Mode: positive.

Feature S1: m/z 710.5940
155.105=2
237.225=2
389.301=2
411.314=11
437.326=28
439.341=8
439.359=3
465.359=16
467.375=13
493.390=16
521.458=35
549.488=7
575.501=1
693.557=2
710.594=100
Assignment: Ion formula probably C42H80NO7+. Elutes at 7.5 min.
Annotated peaks: 710.594 C42H80NO7+ (precursor); 575.501 C37H67O4+ (C5H13NO3 lost); 549.488 C35H65O4+ (C7H15NO3 lost); 521.458 C33H61O4+ (C9H19NO3 lost); 493.390 C30H53O5+; 467.375 C28H51O5+; 465.359 C28H49O5+; 439.341 C26H47O5+; 437.326 C26H45O5+; 411.314 C24H43O5+

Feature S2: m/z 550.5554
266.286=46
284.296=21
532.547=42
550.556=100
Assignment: C36H72NO2+; most likely C36H71NO2 as [M+H]+. No structure assigned. (p = 0.77). Elutes at 7.5 min.
Annotated peaks: 550.556 C36H72NO2+ (precursor); 532.547 C36H70NO+ (H2O lost); 284.296 C18H38NO+; 266.286 C18H36N+
Possible structures for C36H71NO2 [M+H]+ (probability): N-[(E,2S,3R)-3-hydroxyoctadec-4-en-2-yl]octadecanamide, CCCCCCCCCCCCCC=CC(O)C(C)NC(=O)CCCCCCCCCCCCCCCCC (0.06); other (0.94)

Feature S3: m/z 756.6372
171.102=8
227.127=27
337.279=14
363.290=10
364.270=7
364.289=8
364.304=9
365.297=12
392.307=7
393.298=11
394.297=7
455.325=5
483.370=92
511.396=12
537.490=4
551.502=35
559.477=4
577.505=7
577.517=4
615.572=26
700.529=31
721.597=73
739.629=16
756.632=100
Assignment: C44H86NO8+; most likely C44H82O8 as [M+NH4]+. No structure assigned. (p = 0.90). Elutes at 7.5 min.
Annotated peaks: 756.632 C44H86NO8+ (precursor); 721.597 C44H81O7+ (H2O + NH3 lost); 615.572 C41H75O3+ (C3H11NO5 lost); 577.517 C37H69O4+ (C7H17NO4 lost); 577.505 C33H69O7+ (C11H17NO lost); 551.502 C35H67O4+; 537.490 C34H65O4+; 483.370 C28H51O6+; 394.297 C23H40NO4+; 364.304 C19H42NO5+; 364.270 C18H38NO6+; 363.290 C23H39O3+; 337.279 C24H35N+•; 227.127 C12H19O4+; 171.102 C9H15O3+

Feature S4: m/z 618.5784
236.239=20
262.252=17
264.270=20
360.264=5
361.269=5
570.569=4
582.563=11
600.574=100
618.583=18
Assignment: Tentatively the lipid Cer 40:3;O2 (C40H75NO3, [M+H]+). (p = 0.57). Elutes at 7.6 min.
Annotated peaks: 618.583 C40H76NO3+ (precursor); 600.574 C40H74NO2+ (H2O lost); 582.563 C40H72NO+ (2 H2O lost); 264.270 C18H34N+; 262.252 C18H32N+; 236.239 C16H30N+

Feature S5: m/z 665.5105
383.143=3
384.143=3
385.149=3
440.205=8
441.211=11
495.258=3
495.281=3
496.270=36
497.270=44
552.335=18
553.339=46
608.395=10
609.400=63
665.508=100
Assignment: Ion formula C41H70NaO5+; adduct and structure open. Another ion of the same compound would help confirm this. Elutes at 7.6 min.

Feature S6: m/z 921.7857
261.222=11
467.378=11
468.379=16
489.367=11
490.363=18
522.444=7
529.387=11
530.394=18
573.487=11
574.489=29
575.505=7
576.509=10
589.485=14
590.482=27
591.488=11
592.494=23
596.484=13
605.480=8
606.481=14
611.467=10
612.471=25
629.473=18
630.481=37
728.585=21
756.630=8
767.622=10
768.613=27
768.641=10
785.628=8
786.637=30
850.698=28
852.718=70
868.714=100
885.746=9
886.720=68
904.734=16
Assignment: Ion formula probably C55H105N2O8+. Another ion of the same compound would help confirm this. (p = 0.53). Elutes at 7.6 min.
Annotated peaks: 850.698 C50H94N2O8+•; 768.641 C45H86NO8+ (C10H19N lost); 629.473 C34H65N2O8+; 612.471 C34H64N2O7+•; 611.467 C34H63N2O7+; 605.480 C37H65O6+; 592.494 C36H66NO5+; 590.482 C36H64NO5+; 589.485 C37H65O5+; 529.387 C28H53N2O7+; 467.378 C31H49NO2+•; 261.222 C18H29O+

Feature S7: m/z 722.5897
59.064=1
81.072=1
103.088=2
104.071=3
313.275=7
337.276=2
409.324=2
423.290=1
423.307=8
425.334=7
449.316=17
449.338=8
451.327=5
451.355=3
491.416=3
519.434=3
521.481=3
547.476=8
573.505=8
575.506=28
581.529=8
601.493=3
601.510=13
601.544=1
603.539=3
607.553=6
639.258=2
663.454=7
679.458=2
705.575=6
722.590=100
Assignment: Ion formula probably C43H80NO7+. This scan alone may not settle the call. (p = 0.74). Elutes at 7.7 min.
Annotated peaks: 722.590 C43H80NO7+ (precursor); 601.544 C36H73O6+ (C7H7NO lost); 601.510 C38H67NO4+•; 581.529 C40H69O2+ (C3H11NO5 lost); 575.506 C37H67O4+ (C6H13NO3 lost); 573.505 C41H65O+ (C2H15NO6 lost); 547.476 C35H63O4+ (C8H17NO3 lost); 449.316 C26H43NO5+•; 337.276 C21H37O3+; 313.275 C19H37O3+

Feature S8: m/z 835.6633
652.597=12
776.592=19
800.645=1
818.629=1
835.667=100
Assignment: C47H93N2NaO6P+; most likely C47H93N2O6P as [M+Na]+. No structure assigned. (p = 0.74). Elutes at 7.7 min.
Annotated peaks: 835.667 C47H93N2NaO6P+ (precursor); 776.592 C44H84NNaO6P+ (C3H9N lost)

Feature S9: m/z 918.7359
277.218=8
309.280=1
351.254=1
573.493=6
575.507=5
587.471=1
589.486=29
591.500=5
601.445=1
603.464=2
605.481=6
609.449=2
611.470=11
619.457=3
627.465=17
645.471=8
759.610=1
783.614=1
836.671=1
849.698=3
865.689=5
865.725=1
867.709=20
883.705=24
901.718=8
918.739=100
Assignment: Ion formula probably C55H100NO9+. Elutes at 7.7 min.
Annotated peaks: 918.739 C55H100NO9+ (precursor); 901.718 C55H97O9+ (NH3 lost); 883.705 C55H95O8+ (H2O + NH3 lost); 865.689 C55H93O7+ (2 H2O + NH3 lost); 759.610 C47H83O7+ (C8H17NO2 lost); 645.471 C39H65O7+; 619.457 C37H63O7+; 605.481 C37H65O6+; 603.464 C37H63O6+; 601.445 C37H61O6+; 591.500 C37H67O5+; 589.486 C37H65O5+; 587.471 C37H63O5+; 575.507 C37H67O4+; 573.493 C37H65O4+; 351.254 C21H35O4+; 309.280 C20H37O2+; 277.218 C18H29O2+

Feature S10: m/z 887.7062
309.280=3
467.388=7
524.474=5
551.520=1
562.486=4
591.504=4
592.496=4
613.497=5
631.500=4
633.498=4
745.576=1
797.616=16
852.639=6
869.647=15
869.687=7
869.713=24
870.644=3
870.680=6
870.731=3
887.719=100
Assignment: Ion formula probably C53H95N2O8+. Another ion of the same compound would help confirm this. (p = 0.55). Elutes at 7.8 min.
Annotated peaks: 887.719 C53H95N2O8+ (precursor); 870.680 C53H92NO8+ (NH3 lost); 797.616 C49H83NO7+•; 745.576 C44H77N2O7+ (C9H18O lost); 633.498 C38H67NO6+•; 613.497 C38H65N2O4+; 592.496 C36H66NO5+; 562.486 C35H64NO4+; 551.520 C39H67O+; 524.474 C35H60N2O+•; 309.280 C20H37O2+

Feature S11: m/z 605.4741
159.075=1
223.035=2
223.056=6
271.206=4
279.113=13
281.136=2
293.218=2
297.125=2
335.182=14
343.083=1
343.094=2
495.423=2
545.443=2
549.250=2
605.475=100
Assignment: Ion formula C35H66NaO6+; adduct and structure open. Another ion of the same compound would help confirm this. Elutes at 7.8 min.

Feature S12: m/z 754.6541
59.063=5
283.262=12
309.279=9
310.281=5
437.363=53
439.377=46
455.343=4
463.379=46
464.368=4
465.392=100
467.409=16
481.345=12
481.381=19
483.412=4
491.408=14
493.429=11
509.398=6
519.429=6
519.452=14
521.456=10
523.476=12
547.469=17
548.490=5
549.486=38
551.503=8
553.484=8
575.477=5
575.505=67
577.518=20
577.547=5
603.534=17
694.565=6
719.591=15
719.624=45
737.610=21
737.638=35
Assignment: Ion formula probably C45H88NO7+. (p = 0.56). Elutes at 7.8 min.
Annotated peaks: 719.624 C45H83O6+ (H2O + NH3 lost); 577.518 C37H69O4+ (C8H19NO3 lost); 553.484 C34H65O5+; 551.503 C35H67O4+; 549.486 C35H65O4+; 548.490 C31H66NO6+; 523.476 C33H63O4+; 521.456 C33H61O4+; 519.429 C29H59O7+; 493.429 C31H57O4+; 481.381 C28H51NO5+•; 467.409 C29H55O4+; 465.392 C29H53O4+; 439.377 C27H51O4+; 437.363 C27H49O4+; 309.279 C20H37O2+; 283.262 C18H35O2+

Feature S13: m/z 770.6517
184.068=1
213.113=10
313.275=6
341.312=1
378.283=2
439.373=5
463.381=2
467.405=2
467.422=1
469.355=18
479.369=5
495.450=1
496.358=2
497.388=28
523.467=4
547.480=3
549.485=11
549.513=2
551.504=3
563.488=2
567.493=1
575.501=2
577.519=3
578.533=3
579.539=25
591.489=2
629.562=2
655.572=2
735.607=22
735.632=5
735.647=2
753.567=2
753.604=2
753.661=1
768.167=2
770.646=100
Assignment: C45H88NO8+; most likely C45H84O8 as [M+NH4]+. No structure assigned. Class: Glycerolipids. (p = 0.82). Elutes at 7.8 min.
Annotated peaks: 770.646 C45H88NO8+ (precursor); 655.572 C43H75O4+ (C2H13NO4 lost); 591.489 C33H67O8+ (C12H21N lost); 579.539 C37H71O4+ (C8H17NO4 lost); 577.519 C37H69O4+ (C8H19NO4 lost); 563.488 C32H67O7+; 551.504 C35H67O4+; 549.485 C35H65O4+; 497.388 C29H53O6+; 469.355 C27H49O6+; 378.283 C26H36NO+; 313.275 C19H37O3+; 213.113 C11H17O4+

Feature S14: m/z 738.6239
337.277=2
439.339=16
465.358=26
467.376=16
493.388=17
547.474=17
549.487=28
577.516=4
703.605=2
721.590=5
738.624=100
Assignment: Ion formula probably C44H84NO7+. Elutes at 7.9 min.
Annotated peaks: 738.624 C44H84NO7+ (precursor); 549.487 C35H65O4+ (C9H19NO3 lost); 547.474 C35H63O4+ (C9H21NO3 lost); 493.388 C30H53O5+; 467.376 C28H51O5+; 465.358 C28H49O5+

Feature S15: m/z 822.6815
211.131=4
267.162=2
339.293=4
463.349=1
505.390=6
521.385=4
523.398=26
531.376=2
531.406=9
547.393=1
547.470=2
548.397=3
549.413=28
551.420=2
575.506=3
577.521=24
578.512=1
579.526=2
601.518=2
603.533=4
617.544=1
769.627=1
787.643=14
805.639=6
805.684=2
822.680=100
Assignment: Ion formula probably C49H92NO8+. Elutes at 7.9 min.
Annotated peaks: 822.680 C49H92NO8+ (precursor); 787.643 C49H87O7+ (H2O + NH3 lost); 603.533 C39H71O4+; 601.518 C39H69O4+; 578.512 C36H68NO4+; 577.521 C37H69O4+; 575.506 C37H67O4+; 549.413 C33H57O6+; 547.470 C35H63O4+; 523.398 C31H55O6+; 521.385 C31H53O6+; 505.390 C31H53O5+

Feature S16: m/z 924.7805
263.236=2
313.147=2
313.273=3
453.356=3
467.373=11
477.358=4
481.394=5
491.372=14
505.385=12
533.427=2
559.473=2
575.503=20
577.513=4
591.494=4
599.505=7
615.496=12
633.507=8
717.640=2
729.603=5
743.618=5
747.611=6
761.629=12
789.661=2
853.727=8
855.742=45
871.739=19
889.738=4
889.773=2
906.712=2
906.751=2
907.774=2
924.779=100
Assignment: Ion formula probably C55H104NO9+. What was isolated is the M+2 isotope of that ion. Elutes at 7.9 min.

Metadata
Method: positive ion mode
Run type: pooled QC
Study: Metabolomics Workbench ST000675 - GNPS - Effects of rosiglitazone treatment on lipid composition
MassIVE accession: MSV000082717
